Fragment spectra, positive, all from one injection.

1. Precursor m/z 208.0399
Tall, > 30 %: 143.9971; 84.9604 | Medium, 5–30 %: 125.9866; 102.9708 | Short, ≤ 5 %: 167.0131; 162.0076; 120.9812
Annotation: Probably not a sample metabolite as such: calcium adduct ion, CaC7H10N3O2+. RT 566 s.

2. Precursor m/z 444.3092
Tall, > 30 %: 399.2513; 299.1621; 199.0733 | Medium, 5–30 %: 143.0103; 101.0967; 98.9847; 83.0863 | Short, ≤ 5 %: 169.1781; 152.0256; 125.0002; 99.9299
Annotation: C20H47NO7P+; most likely C20H43O7P as [M+NH4]+. No structure assigned. RT 568 s.
Structure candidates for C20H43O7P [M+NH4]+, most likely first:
- CCCCCCOCCOP(=O)(OCCOCCCC)OCCOCCCC (in silico), p=0.10
- not listed, p=0.90
Peak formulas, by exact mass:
- 83.0863 = C6H11+
- 98.9847 = H4O4P+
- 101.0967 = C6H13O+
- 143.0103 = C2H8O5P+
- 199.0733 = C6H16O5P+
- 299.1621 = C12H28O6P+
- 399.2513 = C18H40O7P+ loss of C2H7N

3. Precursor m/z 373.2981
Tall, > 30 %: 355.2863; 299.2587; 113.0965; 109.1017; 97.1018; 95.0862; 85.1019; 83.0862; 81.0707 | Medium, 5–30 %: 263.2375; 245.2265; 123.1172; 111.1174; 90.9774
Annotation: Fragments with one fitting formula: 123.1172 C9H15+, 113.0965 C7H13O+, 111.1174 C8H15+, 109.1017 C8H13+, 97.1018 C7H13+, 95.0862 C7H11+, 85.1019 C6H13+, 83.0862 C6H11+, 81.0707 C6H9+. RT 571 s.

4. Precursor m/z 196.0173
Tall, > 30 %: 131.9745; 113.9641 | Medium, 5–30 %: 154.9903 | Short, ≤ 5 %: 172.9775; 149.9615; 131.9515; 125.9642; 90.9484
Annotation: Likely inorganic or metal-containing ion. RT 571 s.

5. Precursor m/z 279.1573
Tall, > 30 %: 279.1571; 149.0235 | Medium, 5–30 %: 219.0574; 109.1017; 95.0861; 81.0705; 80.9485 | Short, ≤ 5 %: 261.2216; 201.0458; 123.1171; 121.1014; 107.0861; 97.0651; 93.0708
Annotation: Best ion formula, uncertain: C14H24NaO4+. A better scan would help confirm this. RT 575 s.

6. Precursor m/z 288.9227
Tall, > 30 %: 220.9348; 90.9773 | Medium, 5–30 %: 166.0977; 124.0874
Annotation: Likely inorganic or metal-containing ion. RT 576 s.

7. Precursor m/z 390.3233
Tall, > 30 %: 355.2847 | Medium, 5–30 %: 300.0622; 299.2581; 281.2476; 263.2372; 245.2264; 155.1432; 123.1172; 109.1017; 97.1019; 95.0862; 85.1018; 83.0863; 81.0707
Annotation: Likely the lipid MG 18:1;O (C21H40O5, [M+NH4]+). RT 578 s.
Peak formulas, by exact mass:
- 81.0707 = C6H9+
- 83.0863 = C6H11+
- 85.1018 = C6H13+
- 95.0862 = C7H11+
- 97.1019 = C7H13+
- 109.1017 = C8H13+
- 123.1172 = C9H15+
- 155.1432 = C10H19O+
- 245.2264 = C18H29+
- 263.2372 = C18H31O+
- 355.2847 = C21H39O4+ loss of H2O + NH3

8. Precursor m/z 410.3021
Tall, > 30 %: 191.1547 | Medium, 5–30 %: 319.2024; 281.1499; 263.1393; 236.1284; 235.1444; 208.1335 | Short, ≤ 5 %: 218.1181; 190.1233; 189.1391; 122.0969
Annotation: C22H40N3O4+; most likely C22H36N2O4 as [M+NH4]+. No structure assigned. RT 579 s.
Peak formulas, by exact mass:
- 122.0969 = C8H12N+
- 190.1233 = C12H16NO+
- 191.1547 = C12H19N2+
- 208.1335 = C12H18NO2+
- 235.1444 = C13H19N2O2+
- 236.1284 = C13H18NO3+
- 281.1499 = C14H21N2O4+

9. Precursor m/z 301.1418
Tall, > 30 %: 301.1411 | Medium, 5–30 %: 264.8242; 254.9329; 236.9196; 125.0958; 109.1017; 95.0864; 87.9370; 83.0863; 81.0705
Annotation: Best ion formula, uncertain: C16H22NaO4+. RT 579 s.
Peak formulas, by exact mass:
- 81.0705 = C6H9+
- 83.0863 = C6H11+
- 95.0864 = C7H11+
- 109.1017 = C8H13+
- 125.0958 = C8H13O+
- 301.1411 = C16H22NaO4+ precursor

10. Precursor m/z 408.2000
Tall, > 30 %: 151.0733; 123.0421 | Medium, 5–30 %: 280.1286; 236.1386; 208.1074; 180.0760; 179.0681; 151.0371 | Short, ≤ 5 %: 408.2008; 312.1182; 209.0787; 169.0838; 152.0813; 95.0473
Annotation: Candidate ion formulas, none certain: C19H31NNaO7+ (score 0.22, explains 93%). RT 579 s.

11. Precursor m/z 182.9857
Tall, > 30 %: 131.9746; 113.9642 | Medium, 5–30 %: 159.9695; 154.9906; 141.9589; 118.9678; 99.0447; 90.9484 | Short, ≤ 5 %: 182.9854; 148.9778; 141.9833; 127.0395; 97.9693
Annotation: Likely inorganic or metal-containing ion. RT 580 s.

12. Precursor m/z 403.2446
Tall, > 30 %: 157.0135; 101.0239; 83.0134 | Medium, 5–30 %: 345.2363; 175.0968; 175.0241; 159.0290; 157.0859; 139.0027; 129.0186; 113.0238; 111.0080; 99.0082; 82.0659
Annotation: Fragments with one fitting formula: 129.0186 C5H5O4+, 113.0238 C5H5O3+, 111.0080 C5H3O3+, 101.0239 C4H5O3+, 99.0082 C4H3O3+, 83.0134 C4H3O2+, 82.0659 C5H8N+. RT 581 s.

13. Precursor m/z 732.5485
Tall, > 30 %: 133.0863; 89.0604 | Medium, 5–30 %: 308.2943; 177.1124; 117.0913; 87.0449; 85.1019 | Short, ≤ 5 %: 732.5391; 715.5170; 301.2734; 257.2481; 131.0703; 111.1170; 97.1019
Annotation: [M+NH4]+ of C36H74O13; a weak lead is CCCCCCCCCCCCOCCOCCOCCOCCOCCOCCOCCOCCOCCOCCOCCOCCO or something close to it. Class: Organooxygen compounds. RT 584 s.
Structure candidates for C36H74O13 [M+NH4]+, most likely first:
- CCCCCCCCCCCCOCCOCCOCCOCCOCCOCCOCCOCCOCCOCCOCCOCCO, p=0.54
- not listed, p=0.46
Peak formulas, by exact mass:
- 85.1019 = C6H13+
- 87.0449 = C4H7O2+
- 89.0604 = C4H9O2+
- 117.0913 = C6H13O2+
- 131.0703 = C6H11O3+
- 133.0863 = C6H13O3+
- 177.1124 = C8H17O4+
- 257.2481 = C16H33O2+

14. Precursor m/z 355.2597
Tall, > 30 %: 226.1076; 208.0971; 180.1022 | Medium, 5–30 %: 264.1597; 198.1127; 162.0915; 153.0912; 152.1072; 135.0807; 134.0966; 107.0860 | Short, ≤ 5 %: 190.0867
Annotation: C19H35N2O4+; most likely C19H31NO4 as [M+NH4]+. No structure assigned. RT 584 s.
Peak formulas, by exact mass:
- 107.0860 = C8H11+
- 134.0966 = C9H12N+
- 135.0807 = C9H11O+
- 152.1072 = C9H14NO+
- 153.0912 = C9H13O2+
- 162.0915 = C10H12NO+
- 180.1022 = C10H14NO2+
- 198.1127 = C10H16NO3+
- 226.1076 = C11H16NO4+

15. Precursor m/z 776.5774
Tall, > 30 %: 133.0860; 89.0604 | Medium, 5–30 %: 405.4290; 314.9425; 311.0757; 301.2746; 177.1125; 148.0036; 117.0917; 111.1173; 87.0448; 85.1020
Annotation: Best ion formula, uncertain: C38H82NO14+. Class: Organooxygen compounds. RT 584 s.
Structure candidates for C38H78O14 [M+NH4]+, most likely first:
- CCCCCCCCCCCCOCCOCCOCCOCCOCCOCCOCCOCCOCCOCCOCCOCCOCCO, p=0.42
- not listed, p=0.58
Peak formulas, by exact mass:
- 85.1020 = C6H13+
- 87.0448 = C4H7O2+
- 89.0604 = C4H9O2+
- 111.1173 = C8H15+
- 117.0917 = C6H13O2+
- 133.0860 = C6H13O3+
- 177.1125 = C8H17O4+
- 301.2746 = C18H37O3+

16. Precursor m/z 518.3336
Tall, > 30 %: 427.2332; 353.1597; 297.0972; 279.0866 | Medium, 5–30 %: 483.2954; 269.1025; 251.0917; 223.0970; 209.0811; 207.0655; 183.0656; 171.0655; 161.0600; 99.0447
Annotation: Best ion formula, uncertain: C26H48NO9+. A better scan would help confirm this. Much of the strong signal is not assigned to this ion. RT 586 s.

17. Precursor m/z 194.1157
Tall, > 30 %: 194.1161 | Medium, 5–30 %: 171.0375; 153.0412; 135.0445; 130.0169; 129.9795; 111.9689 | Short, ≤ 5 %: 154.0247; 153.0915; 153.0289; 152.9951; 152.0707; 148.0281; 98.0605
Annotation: Ion formula C9H17NNaO2+; adduct and structure open. Another ion of the same compound would help confirm this. RT 587 s.

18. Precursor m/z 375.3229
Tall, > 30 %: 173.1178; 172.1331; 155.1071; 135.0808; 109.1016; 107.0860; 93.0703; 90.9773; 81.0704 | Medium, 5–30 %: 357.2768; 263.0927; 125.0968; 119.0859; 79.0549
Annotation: Best ion formula, uncertain: C20H43N2O4+. Another ion of the same compound would help confirm this. RT 587 s.
Peak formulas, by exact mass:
- 79.0549 = C6H7+
- 81.0704 = C6H9+
- 93.0703 = C7H9+
- 107.0860 = C8H11+
- 109.1016 = C8H13+
- 119.0859 = C9H11+
- 125.0968 = C8H13O+
- 135.0808 = C9H11O+
- 155.1071 = C9H15O2+
- 172.1331 = C9H18NO2+
- 173.1178 = C9H17O3+

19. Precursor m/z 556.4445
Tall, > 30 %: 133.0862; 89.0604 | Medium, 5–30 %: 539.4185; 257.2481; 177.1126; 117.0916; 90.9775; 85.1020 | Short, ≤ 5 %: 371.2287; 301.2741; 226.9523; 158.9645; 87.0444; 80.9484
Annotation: [M+NH4]+ of C28H58O9; a weak lead is Octaethylene glycol monododecyl ether, CCCCCCCCCCCCOCCOCCOCCOCCOCCOCCOCCOCCO or something close to it. Class: Organooxygen compounds. RT 589 s.
Structure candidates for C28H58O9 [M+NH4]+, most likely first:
- Octaethylene glycol monododecyl ether, CCCCCCCCCCCCOCCOCCOCCOCCOCCOCCOCCOCCO, p=0.57
- not listed, p=0.43
Peak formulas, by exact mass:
- 85.1020 = C6H13+
- 87.0444 = C4H7O2+
- 89.0604 = C4H9O2+
- 117.0916 = C6H13O2+
- 133.0862 = C6H13O3+
- 177.1126 = C8H17O4+
- 257.2481 = C16H33O2+
- 301.2741 = C18H37O3+
- 539.4185 = C28H59O9+ loss of NH3

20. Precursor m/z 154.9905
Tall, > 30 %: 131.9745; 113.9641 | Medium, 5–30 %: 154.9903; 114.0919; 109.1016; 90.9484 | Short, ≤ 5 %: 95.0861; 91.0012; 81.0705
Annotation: Probably not a sample metabolite as such: iron adduct ion, FeC4H7N2O+. RT 590 s.

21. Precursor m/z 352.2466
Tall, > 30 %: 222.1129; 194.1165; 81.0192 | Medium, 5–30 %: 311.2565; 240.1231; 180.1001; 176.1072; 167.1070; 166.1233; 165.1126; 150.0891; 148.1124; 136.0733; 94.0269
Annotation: C18H35NNaO4+; most likely C18H35NO4 as [M+Na]+. No structure assigned. A better scan would help confirm this. RT 592 s.
Structure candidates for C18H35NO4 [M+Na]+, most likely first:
- CCCCCCCCC1OOC(CCCCCCCC(N)=O)O1 (in silico), p=0.14
- not listed, p=0.86
Peak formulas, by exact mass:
- 81.0192 = CH5O4+
- 94.0269 = C3H5NNaO+
- 136.0733 = C6H11NNaO+
- 148.1124 = C10H14N+
- 150.0891 = C7H13NNaO+
- 165.1126 = C7H17O4+
- 166.1233 = C10H16NO+
- 167.1070 = C10H15O2+
- 176.1072 = C11H14NO+
- 180.1001 = C8H15NNaO2+
- 194.1165 = C9H17NNaO2+

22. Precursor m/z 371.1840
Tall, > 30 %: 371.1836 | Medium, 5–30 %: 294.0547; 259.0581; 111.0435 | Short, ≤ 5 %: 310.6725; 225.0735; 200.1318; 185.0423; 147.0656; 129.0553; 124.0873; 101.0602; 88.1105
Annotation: Best ion formula, uncertain: C20H28NaO5+. A better scan would help confirm this. RT 593 s.
Peak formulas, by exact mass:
- 101.0602 = C5H9O2+
- 129.0553 = C6H9O3+
- 147.0656 = C6H11O4+
- 185.0423 = C6H10NaO5+
- 225.0735 = C9H14NaO5+
- 259.0581 = C12H12NaO5+
- 371.1836 = C20H28NaO5+ precursor

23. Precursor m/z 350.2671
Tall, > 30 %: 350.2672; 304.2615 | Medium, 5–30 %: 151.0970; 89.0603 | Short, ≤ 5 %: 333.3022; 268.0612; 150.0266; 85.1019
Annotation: Mass differences fit CH2O2 to 304.2615. Fragments with one fitting formula: 151.0970 C6H15O4+, 89.0603 C4H9O2+. Candidate ion formulas, none certain: C19H37NNaO3+ (score 0.12, explains 74%). RT 593 s.

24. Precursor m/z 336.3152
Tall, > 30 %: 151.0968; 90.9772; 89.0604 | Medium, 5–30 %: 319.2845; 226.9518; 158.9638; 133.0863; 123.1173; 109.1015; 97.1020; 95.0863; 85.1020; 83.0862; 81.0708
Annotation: Fragments with one fitting formula: 133.0863 C6H13O3+, 123.1173 C9H15+, 109.1015 C8H13+, 97.1020 C7H13+, 95.0863 C7H11+, 89.0604 C4H9O2+, 85.1020 C6H13+, 83.0862 C6H11+. Commonly read as 133.0863 (polyethylene glycol unit), 89.0604 (polyethylene glycol unit), though other structures fit. RT 594 s.

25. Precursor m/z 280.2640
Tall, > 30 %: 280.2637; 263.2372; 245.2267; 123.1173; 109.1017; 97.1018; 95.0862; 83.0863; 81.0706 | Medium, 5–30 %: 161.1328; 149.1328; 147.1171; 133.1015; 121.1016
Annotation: Tentatively the lipid FA 18:2 amide (C18H33NO, [M+H]+). RT 598 s.
Peak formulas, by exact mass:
- 81.0706 = C6H9+
- 83.0863 = C6H11+
- 95.0862 = C7H11+
- 97.1018 = C7H13+
- 109.1017 = C8H13+
- 121.1016 = C9H13+
- 123.1173 = C9H15+
- 133.1015 = C10H13+
- 147.1171 = C11H15+
- 149.1328 = C11H17+
- 245.2267 = C18H29+ loss of H2O + NH3
- 263.2372 = C18H31O+ loss of NH3
- 280.2637 = C18H34NO+ precursor

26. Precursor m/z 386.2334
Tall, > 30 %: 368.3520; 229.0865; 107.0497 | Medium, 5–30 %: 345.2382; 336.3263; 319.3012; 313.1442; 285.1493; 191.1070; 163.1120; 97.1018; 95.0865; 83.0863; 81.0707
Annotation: C23H32NO4+; most likely C23H28O4 as [M+NH4]+. No structure assigned. RT 600 s.
Peak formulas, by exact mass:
- 81.0707 = C6H9+
- 83.0863 = C6H11+
- 95.0865 = C7H11+
- 97.1018 = C7H13+
- 107.0497 = C7H7O+
- 163.1120 = C11H15O+
- 191.1070 = C12H15O2+
- 229.0865 = C14H13O3+
- 285.1493 = C18H21O3+
- 313.1442 = C19H21O4+ loss of C4H11N

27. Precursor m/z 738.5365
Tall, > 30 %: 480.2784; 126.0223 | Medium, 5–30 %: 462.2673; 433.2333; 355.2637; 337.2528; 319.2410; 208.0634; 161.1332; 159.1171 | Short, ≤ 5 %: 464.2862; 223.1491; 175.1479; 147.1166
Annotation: Fragments with one fitting formula: 161.1332 C12H17+, 159.1171 C12H15+. RT 601 s.

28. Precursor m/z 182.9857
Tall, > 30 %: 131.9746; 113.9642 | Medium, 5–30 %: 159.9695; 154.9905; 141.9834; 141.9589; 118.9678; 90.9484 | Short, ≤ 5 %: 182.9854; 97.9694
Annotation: Likely inorganic or metal-containing ion. RT 603 s.

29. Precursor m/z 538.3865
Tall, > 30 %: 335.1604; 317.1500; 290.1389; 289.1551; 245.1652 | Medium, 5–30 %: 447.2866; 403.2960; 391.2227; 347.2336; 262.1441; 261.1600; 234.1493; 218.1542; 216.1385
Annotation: Candidate ion formulas, none certain: C29H52N3O6+ (score 0.23, explains 66%). RT 607 s.

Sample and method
Species: Mus musculus
Mass spectrometer: Q Exactive
Preparation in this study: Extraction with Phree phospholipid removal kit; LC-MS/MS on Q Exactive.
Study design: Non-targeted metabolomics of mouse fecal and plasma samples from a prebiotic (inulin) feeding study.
Material: plasma
Extract: Phree phospholipid removal kit
Treatment: inulin prebiotic
Data set: Plasma and Fecal Samples
Tags: metabolomics, plasma
